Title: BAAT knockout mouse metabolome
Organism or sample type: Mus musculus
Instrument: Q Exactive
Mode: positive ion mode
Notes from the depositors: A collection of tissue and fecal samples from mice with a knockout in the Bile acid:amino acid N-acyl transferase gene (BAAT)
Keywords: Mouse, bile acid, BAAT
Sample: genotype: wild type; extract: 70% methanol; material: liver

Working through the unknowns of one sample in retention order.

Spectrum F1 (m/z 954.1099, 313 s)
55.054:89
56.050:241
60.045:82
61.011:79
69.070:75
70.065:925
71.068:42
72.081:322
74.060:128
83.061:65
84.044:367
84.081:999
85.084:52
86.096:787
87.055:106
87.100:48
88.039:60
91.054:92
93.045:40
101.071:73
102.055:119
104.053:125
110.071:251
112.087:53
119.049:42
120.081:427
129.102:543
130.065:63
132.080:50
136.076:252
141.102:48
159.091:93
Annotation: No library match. No confident formula. By mass alone: 159.091 C10H11N2+, 136.076 C8H10NO+, 132.080 C9H10N+, 130.065 C9H8N+, 129.102 C6H13N2O+, 120.081 C8H10N+, 112.087 C5H10N3+, 110.071 C5H8N3+, 102.055 C4H8NO2+, 101.071 C4H9N2O+, 91.054 C7H7+, 88.039 C3H6NO2+, 87.055 C3H7N2O+, 86.096 C5H12N+, 84.081 C5H10N+, 84.044 C4H6NO+, 83.061 C4H7N2+, 74.060 C3H8NO+, 72.081 C4H10N+, 70.065 C4H8N+, 69.070 C5H9+, 60.045 C2H6NO+, 56.050 C3H6N+, 55.054 C4H7+.

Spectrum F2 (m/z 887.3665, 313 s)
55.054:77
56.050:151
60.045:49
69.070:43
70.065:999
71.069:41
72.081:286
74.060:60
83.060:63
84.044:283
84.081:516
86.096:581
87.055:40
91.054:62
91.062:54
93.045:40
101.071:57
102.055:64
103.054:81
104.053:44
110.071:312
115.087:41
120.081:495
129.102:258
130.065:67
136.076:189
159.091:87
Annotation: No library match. No confident formula. By mass alone: 159.091 C10H11N2+, 136.076 C8H10NO+, 130.065 C9H8N+, 129.102 C6H13N2O+, 120.081 C8H10N+, 110.071 C5H8N3+, 103.054 C8H7+, 102.055 C4H8NO2+, 101.071 C4H9N2O+, 91.054 C7H7+, 86.096 C5H12N+, 84.081 C5H10N+, 84.044 C4H6NO+, 83.060 C4H7N2+, 74.060 C3H8NO+, 72.081 C4H10N+, 70.065 C4H8N+, 56.050 C3H6N+, 55.054 C4H7+.

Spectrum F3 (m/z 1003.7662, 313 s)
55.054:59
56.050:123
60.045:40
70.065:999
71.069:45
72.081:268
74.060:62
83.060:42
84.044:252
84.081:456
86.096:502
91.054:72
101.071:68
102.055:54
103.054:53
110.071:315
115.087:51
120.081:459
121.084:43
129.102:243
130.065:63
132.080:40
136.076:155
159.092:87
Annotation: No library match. No confident formula. By mass alone: 159.092 C10H11N2+, 136.076 C8H10NO+, 130.065 C9H8N+, 129.102 C6H13N2O+, 120.081 C8H10N+, 115.087 C5H11N2O+, 110.071 C5H8N3+, 103.054 C8H7+, 102.055 C4H8NO2+, 101.071 C4H9N2O+, 91.054 C7H7+, 86.096 C5H12N+, 84.081 C5H10N+, 84.044 C4H6NO+, 74.060 C3H8NO+, 72.081 C4H10N+, 70.065 C4H8N+, 56.050 C3H6N+, 55.054 C4H7+.

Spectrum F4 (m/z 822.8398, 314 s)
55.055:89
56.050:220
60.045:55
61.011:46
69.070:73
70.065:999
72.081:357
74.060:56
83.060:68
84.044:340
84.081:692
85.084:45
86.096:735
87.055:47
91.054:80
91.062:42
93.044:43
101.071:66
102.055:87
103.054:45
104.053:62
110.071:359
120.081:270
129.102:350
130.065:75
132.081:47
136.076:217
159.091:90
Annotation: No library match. No confident formula. By mass alone: 159.091 C10H11N2+, 136.076 C8H10NO+, 130.065 C9H8N+, 129.102 C6H13N2O+, 120.081 C8H10N+, 110.071 C5H8N3+, 102.055 C4H8NO2+, 101.071 C4H9N2O+, 91.054 C7H7+, 86.096 C5H12N+, 84.081 C5H10N+, 84.044 C4H6NO+, 83.060 C4H7N2+, 74.060 C3H8NO+, 72.081 C4H10N+, 70.065 C4H8N+, 69.070 C5H9+, 60.045 C2H6NO+, 56.050 C3H6N+, 55.055 C4H7+.

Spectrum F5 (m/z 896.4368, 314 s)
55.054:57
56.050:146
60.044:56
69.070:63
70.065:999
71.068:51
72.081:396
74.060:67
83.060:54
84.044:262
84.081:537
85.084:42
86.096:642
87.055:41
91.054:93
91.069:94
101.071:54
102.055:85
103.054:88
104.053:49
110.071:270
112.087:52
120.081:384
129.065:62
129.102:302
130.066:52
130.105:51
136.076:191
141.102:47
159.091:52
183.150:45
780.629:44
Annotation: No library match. No confident formula. By mass alone: 159.091 C10H11N2+, 136.076 C8H10NO+, 130.066 C9H8N+, 129.065 C5H9N2O2+, 120.081 C8H10N+, 112.087 C5H10N3+, 110.071 C5H8N3+, 103.054 C8H7+, 102.055 C4H8NO2+, 101.071 C4H9N2O+, 91.054 C7H7+, 86.096 C5H12N+, 84.081 C5H10N+, 84.044 C4H6NO+, 83.060 C4H7N2+, 74.060 C3H8NO+, 72.081 C4H10N+, 70.065 C4H8N+, 69.070 C5H9+, 60.044 C2H6NO+, 56.050 C3H6N+, 55.054 C4H7+.

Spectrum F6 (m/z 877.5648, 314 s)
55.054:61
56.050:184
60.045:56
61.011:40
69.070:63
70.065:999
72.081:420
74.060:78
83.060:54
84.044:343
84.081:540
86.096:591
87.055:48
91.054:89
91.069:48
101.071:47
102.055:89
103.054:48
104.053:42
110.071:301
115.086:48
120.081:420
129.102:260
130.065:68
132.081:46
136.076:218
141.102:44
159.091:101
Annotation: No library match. No confident formula. By mass alone: 159.091 C10H11N2+, 136.076 C8H10NO+, 130.065 C9H8N+, 129.102 C6H13N2O+, 120.081 C8H10N+, 110.071 C5H8N3+, 102.055 C4H8NO2+, 91.054 C7H7+, 86.096 C5H12N+, 84.081 C5H10N+, 84.044 C4H6NO+, 83.060 C4H7N2+, 74.060 C3H8NO+, 72.081 C4H10N+, 70.065 C4H8N+, 69.070 C5H9+, 60.045 C2H6NO+, 56.050 C3H6N+, 55.054 C4H7+.

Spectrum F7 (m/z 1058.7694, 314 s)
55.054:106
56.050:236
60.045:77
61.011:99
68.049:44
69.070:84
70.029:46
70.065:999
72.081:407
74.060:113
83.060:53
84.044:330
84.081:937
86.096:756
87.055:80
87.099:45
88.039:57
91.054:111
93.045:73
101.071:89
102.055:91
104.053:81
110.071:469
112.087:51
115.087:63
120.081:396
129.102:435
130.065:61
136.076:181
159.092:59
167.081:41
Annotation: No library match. No confident formula. By mass alone: 159.092 C10H11N2+, 136.076 C8H10NO+, 130.065 C9H8N+, 129.102 C6H13N2O+, 120.081 C8H10N+, 115.087 C5H11N2O+, 110.071 C5H8N3+, 102.055 C4H8NO2+, 101.071 C4H9N2O+, 93.045 C5H5N2+, 91.054 C7H7+, 88.039 C3H6NO2+, 87.055 C3H7N2O+, 86.096 C5H12N+, 84.081 C5H10N+, 84.044 C4H6NO+, 83.060 C4H7N2+, 74.060 C3H8NO+, 72.081 C4H10N+, 70.065 C4H8N+, 69.070 C5H9+, 60.045 C2H6NO+, 56.050 C3H6N+, 55.054 C4H7+.

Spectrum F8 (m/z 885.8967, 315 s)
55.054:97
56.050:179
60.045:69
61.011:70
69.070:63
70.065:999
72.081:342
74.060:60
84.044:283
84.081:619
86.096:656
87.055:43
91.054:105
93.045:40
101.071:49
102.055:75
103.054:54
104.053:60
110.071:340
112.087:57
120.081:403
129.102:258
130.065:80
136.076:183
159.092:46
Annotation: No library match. No confident formula. By mass alone: 136.076 C8H10NO+, 130.065 C9H8N+, 129.102 C6H13N2O+, 120.081 C8H10N+, 112.087 C5H10N3+, 110.071 C5H8N3+, 103.054 C8H7+, 102.055 C4H8NO2+, 91.054 C7H7+, 86.096 C5H12N+, 84.081 C5H10N+, 84.044 C4H6NO+, 74.060 C3H8NO+, 72.081 C4H10N+, 70.065 C4H8N+, 69.070 C5H9+, 60.045 C2H6NO+, 56.050 C3H6N+, 55.054 C4H7+.

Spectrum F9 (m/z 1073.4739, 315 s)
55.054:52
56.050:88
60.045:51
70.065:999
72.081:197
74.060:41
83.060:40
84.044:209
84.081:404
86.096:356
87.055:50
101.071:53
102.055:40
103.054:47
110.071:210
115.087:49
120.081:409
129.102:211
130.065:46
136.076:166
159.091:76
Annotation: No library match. No confident formula. By mass alone: 159.091 C10H11N2+, 136.076 C8H10NO+, 129.102 C6H13N2O+, 120.081 C8H10N+, 110.071 C5H8N3+, 101.071 C4H9N2O+, 87.055 C3H7N2O+, 86.096 C5H12N+, 84.081 C5H10N+, 84.044 C4H6NO+, 72.081 C4H10N+, 70.065 C4H8N+, 60.045 C2H6NO+, 56.050 C3H6N+, 55.054 C4H7+.

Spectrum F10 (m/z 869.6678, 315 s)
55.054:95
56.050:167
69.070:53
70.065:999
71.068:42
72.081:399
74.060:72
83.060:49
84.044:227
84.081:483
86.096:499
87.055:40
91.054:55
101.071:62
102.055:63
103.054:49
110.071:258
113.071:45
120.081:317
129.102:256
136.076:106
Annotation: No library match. No confident formula. By mass alone: 136.076 C8H10NO+, 129.102 C6H13N2O+, 120.081 C8H10N+, 110.071 C5H8N3+, 102.055 C4H8NO2+, 101.071 C4H9N2O+, 91.054 C7H7+, 86.096 C5H12N+, 84.081 C5H10N+, 84.044 C4H6NO+, 74.060 C3H8NO+, 72.081 C4H10N+, 70.065 C4H8N+, 69.070 C5H9+, 56.050 C3H6N+, 55.054 C4H7+.

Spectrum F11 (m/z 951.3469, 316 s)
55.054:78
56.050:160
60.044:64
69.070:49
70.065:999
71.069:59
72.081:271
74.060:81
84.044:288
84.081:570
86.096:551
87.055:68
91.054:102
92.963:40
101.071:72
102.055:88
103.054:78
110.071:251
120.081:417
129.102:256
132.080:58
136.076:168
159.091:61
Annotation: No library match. No confident formula. By mass alone: 159.091 C10H11N2+, 136.076 C8H10NO+, 132.080 C9H10N+, 120.081 C8H10N+, 110.071 C5H8N3+, 103.054 C8H7+, 102.055 C4H8NO2+, 101.071 C4H9N2O+, 91.054 C7H7+, 87.055 C3H7N2O+, 86.096 C5H12N+, 84.081 C5H10N+, 84.044 C4H6NO+, 74.060 C3H8NO+, 72.081 C4H10N+, 70.065 C4H8N+, 60.044 C2H6NO+, 56.050 C3H6N+, 55.054 C4H7+.

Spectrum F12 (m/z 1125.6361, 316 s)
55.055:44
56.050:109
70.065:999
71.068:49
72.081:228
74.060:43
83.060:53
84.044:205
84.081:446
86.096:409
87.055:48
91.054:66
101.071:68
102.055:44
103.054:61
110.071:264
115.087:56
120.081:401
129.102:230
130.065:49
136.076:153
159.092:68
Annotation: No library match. No confident formula. By mass alone: 159.092 C10H11N2+, 136.076 C8H10NO+, 129.102 C6H13N2O+, 120.081 C8H10N+, 115.087 C5H11N2O+, 110.071 C5H8N3+, 103.054 C8H7+, 101.071 C4H9N2O+, 91.054 C7H7+, 86.096 C5H12N+, 84.081 C5H10N+, 84.044 C4H6NO+, 83.060 C4H7N2+, 72.081 C4H10N+, 70.065 C4H8N+, 56.050 C3H6N+.

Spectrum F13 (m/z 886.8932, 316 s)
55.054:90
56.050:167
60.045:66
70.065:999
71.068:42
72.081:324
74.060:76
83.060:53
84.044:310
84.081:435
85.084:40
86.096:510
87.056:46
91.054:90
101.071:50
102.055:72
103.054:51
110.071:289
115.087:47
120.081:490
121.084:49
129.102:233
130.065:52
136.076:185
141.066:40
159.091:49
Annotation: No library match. No confident formula. By mass alone: 136.076 C8H10NO+, 130.065 C9H8N+, 129.102 C6H13N2O+, 120.081 C8H10N+, 110.071 C5H8N3+, 103.054 C8H7+, 102.055 C4H8NO2+, 101.071 C4H9N2O+, 91.054 C7H7+, 86.096 C5H12N+, 84.081 C5H10N+, 84.044 C4H6NO+, 83.060 C4H7N2+, 74.060 C3H8NO+, 72.081 C4H10N+, 70.065 C4H8N+, 60.045 C2H6NO+, 56.050 C3H6N+, 55.054 C4H7+.

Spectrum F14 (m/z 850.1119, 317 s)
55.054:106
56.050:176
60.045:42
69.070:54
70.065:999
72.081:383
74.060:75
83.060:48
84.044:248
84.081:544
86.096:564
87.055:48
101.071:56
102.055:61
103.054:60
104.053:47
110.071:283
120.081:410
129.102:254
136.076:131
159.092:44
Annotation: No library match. No confident formula. By mass alone: 136.076 C8H10NO+, 129.102 C6H13N2O+, 120.081 C8H10N+, 110.071 C5H8N3+, 103.054 C8H7+, 102.055 C4H8NO2+, 101.071 C4H9N2O+, 86.096 C5H12N+, 84.081 C5H10N+, 84.044 C4H6NO+, 74.060 C3H8NO+, 72.081 C4H10N+, 70.065 C4H8N+, 69.070 C5H9+, 56.050 C3H6N+, 55.054 C4H7+.

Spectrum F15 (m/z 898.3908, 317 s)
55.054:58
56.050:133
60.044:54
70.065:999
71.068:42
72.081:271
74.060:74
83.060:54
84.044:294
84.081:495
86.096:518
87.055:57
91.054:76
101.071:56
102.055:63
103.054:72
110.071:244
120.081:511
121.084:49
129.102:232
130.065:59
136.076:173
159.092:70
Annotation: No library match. No confident formula. By mass alone: 159.092 C10H11N2+, 136.076 C8H10NO+, 130.065 C9H8N+, 129.102 C6H13N2O+, 120.081 C8H10N+, 110.071 C5H8N3+, 103.054 C8H7+, 102.055 C4H8NO2+, 101.071 C4H9N2O+, 91.054 C7H7+, 87.055 C3H7N2O+, 86.096 C5H12N+, 84.081 C5H10N+, 84.044 C4H6NO+, 83.060 C4H7N2+, 74.060 C3H8NO+, 72.081 C4H10N+, 70.065 C4H8N+, 60.044 C2H6NO+, 56.050 C3H6N+, 55.054 C4H7+.
